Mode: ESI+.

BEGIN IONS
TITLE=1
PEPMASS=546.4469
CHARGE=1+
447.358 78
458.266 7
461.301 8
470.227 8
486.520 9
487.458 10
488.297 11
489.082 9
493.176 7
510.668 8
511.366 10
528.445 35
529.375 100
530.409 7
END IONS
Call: Tentative composition C34H60NO4+. Elutes at 87.2 min.

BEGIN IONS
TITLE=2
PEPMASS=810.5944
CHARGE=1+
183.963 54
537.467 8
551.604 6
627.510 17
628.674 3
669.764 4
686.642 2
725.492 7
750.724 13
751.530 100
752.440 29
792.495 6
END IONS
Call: Tentative composition C46H85NO8P+. Elutes at 87.6 min.

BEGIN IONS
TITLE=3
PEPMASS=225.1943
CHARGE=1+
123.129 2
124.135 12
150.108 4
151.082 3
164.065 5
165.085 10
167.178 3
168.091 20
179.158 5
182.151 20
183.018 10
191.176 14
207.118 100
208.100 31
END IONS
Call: Composition C13H25N2O+; not identified further. A better scan would help confirm this. Some main peaks are unassigned, so the spectrum may be mixed. Elutes at 87.7 min.

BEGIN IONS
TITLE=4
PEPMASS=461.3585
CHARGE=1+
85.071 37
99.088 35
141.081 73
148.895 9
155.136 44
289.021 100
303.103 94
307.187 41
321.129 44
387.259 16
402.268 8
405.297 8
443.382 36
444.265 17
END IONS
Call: Tentative composition C29H49O4+. A better scan would help confirm this. Some main peaks are unassigned, so the spectrum may be mixed. Elutes at 87.5 min.

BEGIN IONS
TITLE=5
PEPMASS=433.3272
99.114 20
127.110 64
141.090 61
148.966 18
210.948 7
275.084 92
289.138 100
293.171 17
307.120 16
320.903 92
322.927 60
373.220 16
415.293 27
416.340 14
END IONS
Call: Tentative composition C27H45O4+. Some main peaks are unassigned, so the spectrum may be mixed. Elutes at 86.6 min.

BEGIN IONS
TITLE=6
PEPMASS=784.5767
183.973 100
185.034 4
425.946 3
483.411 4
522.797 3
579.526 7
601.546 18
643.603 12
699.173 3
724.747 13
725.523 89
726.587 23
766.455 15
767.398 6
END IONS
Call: A weak lead: PE 37:0, C42H84NO8P, [M+Na]+. Elutes at 88.0 min.
Annotated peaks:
m/z 579.526 C35H72NaO4+

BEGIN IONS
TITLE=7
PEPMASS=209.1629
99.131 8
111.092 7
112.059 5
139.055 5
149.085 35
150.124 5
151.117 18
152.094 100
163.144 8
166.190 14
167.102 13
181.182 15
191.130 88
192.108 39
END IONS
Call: Tentative composition C12H21N2O+. Elutes at 87.7 min.

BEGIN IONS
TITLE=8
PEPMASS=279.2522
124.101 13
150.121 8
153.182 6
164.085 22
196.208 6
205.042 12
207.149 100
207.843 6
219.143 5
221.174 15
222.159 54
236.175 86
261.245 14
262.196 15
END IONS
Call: Tentative composition C16H31N4+. A better scan would help confirm this. Some main peaks are unassigned, so the spectrum may be mixed. Elutes at 86.3 min.

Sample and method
Organism or sample type: Mus musculus
Method: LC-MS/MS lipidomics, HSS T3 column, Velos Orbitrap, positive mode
Strain: C57BL/6J
Material: lung
Project: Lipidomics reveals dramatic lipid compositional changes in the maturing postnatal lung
